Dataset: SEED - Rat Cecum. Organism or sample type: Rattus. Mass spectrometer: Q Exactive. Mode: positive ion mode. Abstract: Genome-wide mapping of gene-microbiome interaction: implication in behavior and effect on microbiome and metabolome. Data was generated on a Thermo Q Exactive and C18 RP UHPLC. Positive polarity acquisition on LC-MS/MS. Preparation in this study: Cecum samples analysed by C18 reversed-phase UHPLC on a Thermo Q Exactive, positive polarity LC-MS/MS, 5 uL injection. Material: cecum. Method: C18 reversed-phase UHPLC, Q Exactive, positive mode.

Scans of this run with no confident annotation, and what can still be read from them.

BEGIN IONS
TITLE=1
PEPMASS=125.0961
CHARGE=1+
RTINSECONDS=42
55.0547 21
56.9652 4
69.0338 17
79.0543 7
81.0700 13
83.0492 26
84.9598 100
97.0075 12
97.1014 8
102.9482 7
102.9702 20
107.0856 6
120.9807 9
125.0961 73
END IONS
C8H13O+; most likely C8H12O as [M+H]+. No structure assigned.

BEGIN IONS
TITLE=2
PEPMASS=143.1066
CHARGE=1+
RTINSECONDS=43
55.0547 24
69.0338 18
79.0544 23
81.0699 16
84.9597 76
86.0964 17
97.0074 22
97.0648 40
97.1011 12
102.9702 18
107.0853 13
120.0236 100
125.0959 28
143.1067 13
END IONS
Losses from the precursor: H2O to 125.0959, 2 H2O to 107.0853, CH2O2 to 97.1011, C2H6O to 97.0648. Fragments with one fitting formula: 125.0959 C8H13O+, 97.1011 C7H13+, 97.0648 C6H9O+, 86.0964 C5H12N+, 81.0699 C6H9+, 69.0338 C4H5O+, 55.0547 C4H7+.

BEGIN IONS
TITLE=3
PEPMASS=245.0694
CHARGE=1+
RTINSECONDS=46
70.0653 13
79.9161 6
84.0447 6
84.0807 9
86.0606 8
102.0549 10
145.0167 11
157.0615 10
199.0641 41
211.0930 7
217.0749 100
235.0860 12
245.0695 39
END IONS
Losses from the precursor: CO to 217.0749, CH2O2 to 199.0641. Fragments with one fitting formula: 102.0549 C4H8NO2+, 86.0606 C4H8NO+, 84.0807 C5H10N+, 84.0447 C4H6NO+, 70.0653 C4H8N+. Ranked ion formulas (unconfirmed): C8H13N4O3S+ 0.13.

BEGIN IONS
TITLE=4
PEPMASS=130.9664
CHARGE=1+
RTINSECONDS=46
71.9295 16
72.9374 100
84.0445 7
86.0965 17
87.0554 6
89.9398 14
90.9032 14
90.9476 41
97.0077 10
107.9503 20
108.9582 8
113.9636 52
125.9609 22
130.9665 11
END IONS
Reads as inorganic or metal-containing ion.

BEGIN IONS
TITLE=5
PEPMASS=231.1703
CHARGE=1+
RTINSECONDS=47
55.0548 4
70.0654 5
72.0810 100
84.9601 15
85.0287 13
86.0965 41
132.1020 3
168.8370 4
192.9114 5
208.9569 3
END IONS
C11H23N2O3+; most likely C11H22N2O3 as [M+H]+. No structure assigned.
Ranked candidates for C11H22N2O3 [M+H]+: Valylleucine, CC(C)CC(NC(=O)C(N)C(C)C)C(=O)O (18%); ValylIsoleucine, CCC(C)C(NC(=O)C(N)C(C)C)C(=O)O (8%); other (74%)
Peak assignments: m/z 86.0965 C5H12N+ loss of C6H11NO3; m/z 85.0287 C4H5O2+ loss of C7H18N2O; m/z 72.0810 C4H10N+ loss of C7H13NO3; m/z 70.0654 C4H8N+ loss of C7H15NO3; m/z 55.0548 C4H7+ loss of C7H16N2O3

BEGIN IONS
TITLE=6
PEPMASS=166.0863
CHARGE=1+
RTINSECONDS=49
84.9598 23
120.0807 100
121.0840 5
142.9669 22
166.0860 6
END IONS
Likely Phenylalanine, NC(Cc1ccccc1)C(=O)O (C9H11NO2, [M+H]+). A better scan would help confirm this.
Ranked candidates for C9H11NO2 [M+H]+: Phenylalanine, NC(Cc1ccccc1)C(=O)O (81%); other (19%)
Peak assignments: m/z 166.0860 precursor; m/z 120.0807 C8H10N+ phenylalanine immonium

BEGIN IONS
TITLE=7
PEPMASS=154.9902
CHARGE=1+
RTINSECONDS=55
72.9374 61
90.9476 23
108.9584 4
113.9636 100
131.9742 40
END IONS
Reads as inorganic or metal-containing ion.

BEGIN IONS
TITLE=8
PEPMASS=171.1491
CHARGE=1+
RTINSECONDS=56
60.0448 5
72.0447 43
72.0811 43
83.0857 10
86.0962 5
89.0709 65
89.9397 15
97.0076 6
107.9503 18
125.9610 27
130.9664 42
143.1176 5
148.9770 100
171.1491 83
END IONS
Best ion formula, uncertain: C9H19N2O+.

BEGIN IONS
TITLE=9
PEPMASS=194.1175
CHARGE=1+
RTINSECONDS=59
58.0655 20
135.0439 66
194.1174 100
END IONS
Tentatively (4-carboxyphenyl)methyl-trimethylazanium, C[N+](C)(C)Cc1ccc(C(=O)O)cc1 (C11H16NO2, [M]+).
Ranked candidates for C11H16NO2 [M]+: (4-carboxyphenyl)methyl-trimethylazanium, C[N+](C)(C)Cc1ccc(C(=O)O)cc1 (58%); (3-carboxyphenyl)methyl-trimethylazanium, C[N+](C)(C)Cc1cccc(C(=O)O)c1 (6%); other (36%)
Peak assignments: m/z 194.1174 precursor; m/z 135.0439 C8H7O2+ loss of C3H9N; m/z 58.0655 C3H8N+ loss of C8H8O2

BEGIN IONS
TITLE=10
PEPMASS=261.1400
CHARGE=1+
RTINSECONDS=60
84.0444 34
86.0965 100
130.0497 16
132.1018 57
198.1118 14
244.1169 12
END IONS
Fragments with one fitting formula: 132.1018 C6H14NO2+.

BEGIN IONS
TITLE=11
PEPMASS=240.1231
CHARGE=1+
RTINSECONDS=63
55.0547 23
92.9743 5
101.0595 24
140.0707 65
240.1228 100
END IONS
C12H18NO4+; most likely C12H17NO4 as [M+H]+. No structure assigned. A better scan would help confirm this.
Peak assignments: m/z 240.1228 precursor; m/z 140.0707 C7H10NO2+ loss of C5H8O2; m/z 101.0595 C5H9O2+ loss of C7H9NO2; m/z 55.0547 C4H7+ loss of C8H11NO4

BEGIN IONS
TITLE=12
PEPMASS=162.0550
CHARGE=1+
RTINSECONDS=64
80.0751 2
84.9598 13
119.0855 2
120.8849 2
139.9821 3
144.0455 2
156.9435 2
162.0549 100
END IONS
Best ion formula, uncertain: C9H8NO2+.

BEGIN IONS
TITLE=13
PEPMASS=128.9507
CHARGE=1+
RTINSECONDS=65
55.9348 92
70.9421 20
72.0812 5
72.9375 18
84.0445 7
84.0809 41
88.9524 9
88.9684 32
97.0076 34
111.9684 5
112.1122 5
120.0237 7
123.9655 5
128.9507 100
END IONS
Reads as inorganic or metal-containing ion.

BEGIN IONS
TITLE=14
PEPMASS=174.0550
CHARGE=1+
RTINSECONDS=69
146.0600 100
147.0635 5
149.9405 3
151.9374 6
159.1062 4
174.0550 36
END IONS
Tentatively 2-quinolinecarboxylic acid, O=C(O)c1ccc2ccccc2n1 (C10H7NO2, [M+H]+).
Ranked candidates for C10H7NO2 [M+H]+: 2-quinolinecarboxylic acid, O=C(O)c1ccc2ccccc2n1 (70%); other (30%)
Peak assignments: m/z 174.0550 precursor; m/z 146.0600 C9H8NO+ loss of CO

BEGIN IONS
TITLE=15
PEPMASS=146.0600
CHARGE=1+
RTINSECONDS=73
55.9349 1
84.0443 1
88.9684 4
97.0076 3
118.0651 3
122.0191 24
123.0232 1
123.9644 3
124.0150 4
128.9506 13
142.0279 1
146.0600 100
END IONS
The ion is C9H8NO+. A better scan would help confirm this.

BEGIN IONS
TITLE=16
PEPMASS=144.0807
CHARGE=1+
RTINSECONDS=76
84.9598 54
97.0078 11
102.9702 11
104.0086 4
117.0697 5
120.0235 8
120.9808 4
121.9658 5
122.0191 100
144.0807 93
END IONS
Reads as inorganic or metal-containing ion. A better scan would help confirm this.

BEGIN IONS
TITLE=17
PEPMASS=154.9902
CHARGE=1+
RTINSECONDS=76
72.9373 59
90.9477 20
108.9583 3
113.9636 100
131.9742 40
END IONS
Reads as inorganic or metal-containing ion.

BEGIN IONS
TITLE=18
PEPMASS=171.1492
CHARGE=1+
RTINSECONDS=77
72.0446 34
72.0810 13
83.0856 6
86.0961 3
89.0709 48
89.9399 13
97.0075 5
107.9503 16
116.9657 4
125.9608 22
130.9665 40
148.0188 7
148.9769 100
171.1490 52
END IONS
Best ion formula, uncertain: C9H19N2O+. Some main peaks are unassigned, so the spectrum may be mixed.

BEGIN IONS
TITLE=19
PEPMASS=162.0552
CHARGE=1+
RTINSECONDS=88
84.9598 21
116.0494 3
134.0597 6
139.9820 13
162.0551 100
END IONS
Best ion formula, uncertain: C9H8NO2+.

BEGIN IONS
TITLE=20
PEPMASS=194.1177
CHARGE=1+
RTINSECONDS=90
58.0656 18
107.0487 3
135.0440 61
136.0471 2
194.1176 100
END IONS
Tentatively (4-carboxyphenyl)methyl-trimethylazanium, C[N+](C)(C)Cc1ccc(C(=O)O)cc1 (C11H16NO2, [M]+).
Ranked candidates for C11H16NO2 [M]+: (4-carboxyphenyl)methyl-trimethylazanium, C[N+](C)(C)Cc1ccc(C(=O)O)cc1 (58%); (3-carboxyphenyl)methyl-trimethylazanium, C[N+](C)(C)Cc1cccc(C(=O)O)c1 (6%); other (36%)
Peak assignments: m/z 194.1176 precursor; m/z 135.0440 C8H7O2+ loss of C3H9N; m/z 107.0487 C7H7O+ loss of C4H9NO; m/z 58.0656 C3H8N+ loss of C8H8O2

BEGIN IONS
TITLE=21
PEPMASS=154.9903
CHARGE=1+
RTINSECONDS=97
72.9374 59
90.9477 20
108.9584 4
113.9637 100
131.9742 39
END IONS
Reads as inorganic or metal-containing ion.

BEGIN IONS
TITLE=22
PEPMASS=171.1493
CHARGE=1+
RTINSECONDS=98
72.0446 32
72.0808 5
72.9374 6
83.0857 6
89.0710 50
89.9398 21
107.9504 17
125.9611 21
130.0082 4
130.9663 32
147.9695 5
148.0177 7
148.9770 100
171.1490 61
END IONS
Best ion formula, uncertain: C9H19N2O+. Some main peaks are unassigned, so the spectrum may be mixed.

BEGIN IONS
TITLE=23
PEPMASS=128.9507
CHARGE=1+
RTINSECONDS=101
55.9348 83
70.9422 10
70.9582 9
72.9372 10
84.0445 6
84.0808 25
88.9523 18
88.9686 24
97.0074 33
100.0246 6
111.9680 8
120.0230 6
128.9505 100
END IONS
Reads as inorganic or metal-containing ion.

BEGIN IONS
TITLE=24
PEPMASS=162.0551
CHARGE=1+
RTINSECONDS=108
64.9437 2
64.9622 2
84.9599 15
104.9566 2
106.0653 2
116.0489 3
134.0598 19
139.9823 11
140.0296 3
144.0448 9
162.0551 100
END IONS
Best ion formula, uncertain: C9H8NO2+.
Ranked candidates for C9H7NO2 [M+H]+: quinoline-2,6-diol, Oc1ccc2nc(O)ccc2c1 (6%); Quinoline-4,8-diol, Oc1ccnc2c(O)cccc12 (4%); 2,8-Quinolinediol, O=c1ccc2cccc(O)c2[nH]1 (4%); 2,4-Quinolinediol, Oc1cc(O)c2ccccc2n1 (4%); other (82%)
Peak assignments: m/z 162.0551 precursor; m/z 144.0448 C9H6NO+ loss of H2O; m/z 134.0598 C8H8NO+ loss of CO; m/z 116.0489 C8H6N+ loss of CH2O2; m/z 106.0653 C7H8N+ loss of C2O2

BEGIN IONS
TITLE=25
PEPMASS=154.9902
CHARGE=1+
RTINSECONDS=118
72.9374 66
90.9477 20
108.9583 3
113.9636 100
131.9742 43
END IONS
Reads as inorganic or metal-containing ion.

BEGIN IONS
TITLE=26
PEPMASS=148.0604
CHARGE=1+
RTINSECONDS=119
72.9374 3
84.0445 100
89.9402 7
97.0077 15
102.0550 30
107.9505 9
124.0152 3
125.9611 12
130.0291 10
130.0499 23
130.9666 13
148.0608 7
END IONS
Likely glutamic acid, NC(CCC(=O)O)C(=O)O (C5H9NO4, [M+H]+). A better scan would help confirm this.
Ranked candidates for C5H9NO4 [M+H]+: glutamic acid, NC(CCC(=O)O)C(=O)O (88%); other (12%)
Peak assignments: m/z 148.0608 precursor; m/z 130.0499 C5H8NO3+ loss of H2O; m/z 102.0550 C4H8NO2+ loss of CH2O2; m/z 84.0445 C4H6NO+ loss of CH2O2 + H2O

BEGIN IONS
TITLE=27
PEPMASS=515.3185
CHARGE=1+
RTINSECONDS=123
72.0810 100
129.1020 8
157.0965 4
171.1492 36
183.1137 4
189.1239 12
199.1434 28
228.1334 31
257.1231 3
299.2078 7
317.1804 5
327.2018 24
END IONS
C23H43N6O7+; most likely C23H42N6O7 as [M+H]+. No structure assigned.
Ranked candidates for C23H42N6O7 [M+H]+: CC(NC(=O)C(NC(=O)C(C)NC(=O)CNC(=O)C(NC(=O)C(N)C(C)C)C(C)C)C(C)C)C(=O)O (in silico) (13%); other (87%)
Peak assignments: m/z 327.2018 C15H27N4O4+ loss of C8H16N2O3; m/z 299.2078 C14H27N4O3+; m/z 228.1334 C10H18N3O3+; m/z 199.1434 C10H19N2O2+; m/z 189.1239 C8H17N2O3+; m/z 183.1137 C9H15N2O2+; m/z 171.1492 C9H19N2O+; m/z 129.1020 C6H13N2O+; m/z 72.0810 C4H10N+

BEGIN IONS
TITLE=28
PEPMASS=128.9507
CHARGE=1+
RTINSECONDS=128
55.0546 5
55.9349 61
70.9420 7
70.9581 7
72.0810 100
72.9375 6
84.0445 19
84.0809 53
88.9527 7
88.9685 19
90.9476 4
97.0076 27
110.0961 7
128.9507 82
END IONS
Reads as inorganic or metal-containing ion. A better scan would help confirm this.

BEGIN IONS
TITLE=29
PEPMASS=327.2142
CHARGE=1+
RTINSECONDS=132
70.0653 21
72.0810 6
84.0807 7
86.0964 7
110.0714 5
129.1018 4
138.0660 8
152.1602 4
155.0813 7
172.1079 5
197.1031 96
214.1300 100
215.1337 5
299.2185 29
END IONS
Losses from the precursor: CO to 299.2185. Fragments with one fitting formula: 138.0660 C6H8N3O+, 86.0964 C5H12N+, 84.0807 C5H10N+, 72.0810 C4H10N+, 70.0653 C4H8N+. Ranked ion formulas (unconfirmed): C14H27N6O3+ 0.12.
